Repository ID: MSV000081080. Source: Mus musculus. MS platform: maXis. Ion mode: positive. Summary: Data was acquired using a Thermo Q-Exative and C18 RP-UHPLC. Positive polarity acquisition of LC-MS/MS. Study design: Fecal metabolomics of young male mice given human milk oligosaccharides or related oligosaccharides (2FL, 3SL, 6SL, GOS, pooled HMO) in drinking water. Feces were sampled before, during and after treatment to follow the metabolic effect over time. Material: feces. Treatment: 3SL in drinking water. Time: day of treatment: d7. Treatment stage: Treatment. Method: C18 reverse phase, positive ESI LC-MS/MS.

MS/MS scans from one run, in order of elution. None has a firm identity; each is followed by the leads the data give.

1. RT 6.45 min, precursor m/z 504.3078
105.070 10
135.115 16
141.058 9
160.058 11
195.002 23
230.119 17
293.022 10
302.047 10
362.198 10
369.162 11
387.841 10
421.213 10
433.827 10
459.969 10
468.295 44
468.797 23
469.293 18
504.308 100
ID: By mass alone: 105.070 C8H9+.

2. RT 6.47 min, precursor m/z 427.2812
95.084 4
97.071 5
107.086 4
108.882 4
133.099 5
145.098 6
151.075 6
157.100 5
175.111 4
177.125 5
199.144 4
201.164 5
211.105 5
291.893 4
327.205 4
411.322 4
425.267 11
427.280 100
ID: Composition C25H40NaO4+; not identified further. This ion alone may not settle the call.

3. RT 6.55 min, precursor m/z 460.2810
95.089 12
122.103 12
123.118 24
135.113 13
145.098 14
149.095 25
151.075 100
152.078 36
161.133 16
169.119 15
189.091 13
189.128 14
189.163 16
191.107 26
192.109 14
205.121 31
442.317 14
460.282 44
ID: By mass alone: 161.133 C12H17+.

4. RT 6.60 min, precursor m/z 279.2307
79.054 24 C6H7+
81.070 43 C6H9+
93.070 44 C7H9+
95.085 100 C7H11+
105.070 27 C8H9+
107.086 26 C8H11+
109.099 27
117.070 36 C9H9+
119.082 19
121.102 16 C9H13+
123.116 19 C9H15+
131.086 22 C10H11+
147.117 16 C11H15+
191.084 19
204.093 17
205.101 22
218.108 19
231.148 15
ID: Tentative composition C18H31O2+.

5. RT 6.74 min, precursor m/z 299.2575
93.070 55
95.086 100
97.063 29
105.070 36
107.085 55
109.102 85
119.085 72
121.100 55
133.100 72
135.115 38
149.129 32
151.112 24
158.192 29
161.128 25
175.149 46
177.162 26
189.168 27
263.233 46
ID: Tentative composition C18H35O3+.

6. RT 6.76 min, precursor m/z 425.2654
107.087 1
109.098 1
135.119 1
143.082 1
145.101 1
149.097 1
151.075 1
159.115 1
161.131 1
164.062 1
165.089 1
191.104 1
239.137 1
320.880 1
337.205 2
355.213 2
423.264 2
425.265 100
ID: Tentative composition C25H38NaO4+. This scan alone may not settle the call.

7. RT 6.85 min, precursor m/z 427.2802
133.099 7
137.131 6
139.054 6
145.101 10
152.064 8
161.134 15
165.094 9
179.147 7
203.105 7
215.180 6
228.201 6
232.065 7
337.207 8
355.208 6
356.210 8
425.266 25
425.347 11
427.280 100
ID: Composition C25H40NaO4+; not identified further. This ion alone may not settle the call.

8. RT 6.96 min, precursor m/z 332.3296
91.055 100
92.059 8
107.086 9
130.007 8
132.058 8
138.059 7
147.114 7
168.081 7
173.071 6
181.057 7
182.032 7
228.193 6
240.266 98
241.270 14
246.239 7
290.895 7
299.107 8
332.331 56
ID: Tentative composition C23H42N+.

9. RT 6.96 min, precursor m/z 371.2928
107.086 53 C8H11+
109.102 59 C8H13+
119.085 51 C9H11+
121.100 56 C9H13+
133.101 46 C10H13+
135.116 57 C10H15+
145.102 39 C11H13+
147.115 100
149.133 60 C11H17+
159.116 44 C12H15+
161.132 66 C12H17+
163.146 35
175.148 40 C13H19+
211.146 36 C16H19+
215.180 89 C16H23+
229.194 39 C17H25+
235.168 41 C15H23O2+
371.293 80 precursor
ID: Composition C25H39O2+; not identified further.

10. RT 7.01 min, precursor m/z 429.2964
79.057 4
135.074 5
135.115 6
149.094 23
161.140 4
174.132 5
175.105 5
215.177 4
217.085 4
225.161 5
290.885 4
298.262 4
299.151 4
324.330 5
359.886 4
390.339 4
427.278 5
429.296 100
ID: Tentative composition C27H41O4+. This scan alone may not settle the call.

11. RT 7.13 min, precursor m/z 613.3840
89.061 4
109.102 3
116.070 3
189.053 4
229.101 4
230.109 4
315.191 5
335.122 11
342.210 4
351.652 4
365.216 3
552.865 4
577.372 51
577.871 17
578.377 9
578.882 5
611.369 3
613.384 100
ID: By mass alone: 116.070 C5H10NO2+, 109.102 C8H13+, 89.061 C4H9O2+.

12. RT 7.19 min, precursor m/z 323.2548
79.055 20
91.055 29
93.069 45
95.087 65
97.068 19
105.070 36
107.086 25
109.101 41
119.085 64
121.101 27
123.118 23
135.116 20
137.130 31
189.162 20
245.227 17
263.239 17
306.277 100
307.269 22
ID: By mass alone: 123.118 C9H15+, 121.101 C9H13+, 119.085 C9H11+, 109.101 C8H13+, 107.086 C8H11+, 105.070 C8H9+, 91.055 C7H7+, 79.055 C6H7+.

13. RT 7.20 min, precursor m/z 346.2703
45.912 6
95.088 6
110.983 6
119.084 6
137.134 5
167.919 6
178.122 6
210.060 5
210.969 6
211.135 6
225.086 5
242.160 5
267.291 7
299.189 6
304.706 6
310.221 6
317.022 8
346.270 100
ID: Tentative composition C20H37NNaO2+. This scan alone may not settle the call.

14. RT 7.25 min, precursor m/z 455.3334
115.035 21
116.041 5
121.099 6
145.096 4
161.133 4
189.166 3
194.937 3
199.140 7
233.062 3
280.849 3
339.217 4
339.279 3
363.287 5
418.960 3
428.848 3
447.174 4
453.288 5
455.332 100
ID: By mass alone: 161.133 C12H17+, 145.096 C6H13N2O2+.

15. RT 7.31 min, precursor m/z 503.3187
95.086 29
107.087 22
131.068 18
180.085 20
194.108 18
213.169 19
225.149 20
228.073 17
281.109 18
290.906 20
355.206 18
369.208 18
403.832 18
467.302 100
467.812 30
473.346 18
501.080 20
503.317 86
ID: By mass alone: 107.087 C8H11+, 95.086 C7H11+.

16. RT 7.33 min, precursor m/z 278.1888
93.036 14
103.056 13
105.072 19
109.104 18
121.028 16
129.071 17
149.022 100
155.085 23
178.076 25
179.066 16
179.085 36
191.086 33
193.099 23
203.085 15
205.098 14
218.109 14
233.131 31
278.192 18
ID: Tentative composition C20H24N+. Much of the strong signal is not assigned to this ion.

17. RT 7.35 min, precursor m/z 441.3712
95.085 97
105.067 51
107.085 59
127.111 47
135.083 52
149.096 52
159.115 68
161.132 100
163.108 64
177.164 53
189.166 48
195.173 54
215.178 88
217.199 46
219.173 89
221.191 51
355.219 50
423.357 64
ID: Tentative composition C30H49O2+.

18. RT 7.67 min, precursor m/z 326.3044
91.055 14 C7H7+
93.069 21 C7H9+
95.087 22 C7H11+
97.102 18 C7H13+
107.085 27 C8H11+
109.100 39 C8H13+
112.076 15 C6H10NO+
119.105 19 C6H15O2+
121.101 28 C9H13+
125.097 14 C8H13O+
137.080 13
177.168 13
265.270 13
301.077 13
308.294 100 C20H38NO+ loss of H2O
309.136 15
309.278 42 C20H37O2+ loss of NH3
310.286 18
ID: Tentatively the lipid NAE 18:1 (C20H39NO2, [M+H]+).

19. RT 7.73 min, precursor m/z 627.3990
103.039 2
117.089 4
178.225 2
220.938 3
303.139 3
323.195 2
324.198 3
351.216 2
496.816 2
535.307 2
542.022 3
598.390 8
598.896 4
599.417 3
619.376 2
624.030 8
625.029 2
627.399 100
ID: By mass alone: 103.039 C4H7O3+.

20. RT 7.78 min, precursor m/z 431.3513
95.086 5 C7H11+
109.108 6
123.080 5 C8H11O+
127.077 5
145.065 5 C10H9O+
151.075 100 C9H11O2+
152.079 11
165.091 6 C10H13O2+
173.130 5
175.117 5
187.150 5
192.109 5
201.127 16 C14H17O+
202.127 5
273.150 6
300.885 5
301.137 5
317.172 5
ID: Tentative composition C28H47O3+.

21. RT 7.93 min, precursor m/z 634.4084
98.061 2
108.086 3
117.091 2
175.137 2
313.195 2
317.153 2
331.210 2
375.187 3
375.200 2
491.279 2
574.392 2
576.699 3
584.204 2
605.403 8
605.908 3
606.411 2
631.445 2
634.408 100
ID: Losses from the precursor: CO to 606.411. By mass alone: 98.061 C5H8NO+.

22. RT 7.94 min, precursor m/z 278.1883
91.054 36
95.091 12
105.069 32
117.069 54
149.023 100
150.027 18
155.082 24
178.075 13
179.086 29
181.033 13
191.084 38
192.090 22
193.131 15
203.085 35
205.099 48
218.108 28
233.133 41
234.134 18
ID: Composition C20H24N+; not identified further. This scan alone may not settle the call. Much of the strong signal is not assigned to this ion.

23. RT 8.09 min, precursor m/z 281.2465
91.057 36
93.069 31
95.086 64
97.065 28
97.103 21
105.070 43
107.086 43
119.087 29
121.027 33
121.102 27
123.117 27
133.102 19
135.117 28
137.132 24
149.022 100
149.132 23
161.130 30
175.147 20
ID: Composition C18H33O2+; not identified further. Much of the strong signal is not assigned to this ion.

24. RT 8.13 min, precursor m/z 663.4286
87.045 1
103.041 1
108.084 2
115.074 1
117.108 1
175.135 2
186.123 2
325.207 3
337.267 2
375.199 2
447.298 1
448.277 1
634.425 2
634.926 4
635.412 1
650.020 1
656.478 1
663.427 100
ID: By mass alone: 87.045 C4H7O2+.

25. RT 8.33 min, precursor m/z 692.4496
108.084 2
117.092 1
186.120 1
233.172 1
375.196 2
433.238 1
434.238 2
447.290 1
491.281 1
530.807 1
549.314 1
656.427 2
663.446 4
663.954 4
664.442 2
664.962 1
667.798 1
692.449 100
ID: Losses from the precursor: 2 H2O to 656.427.
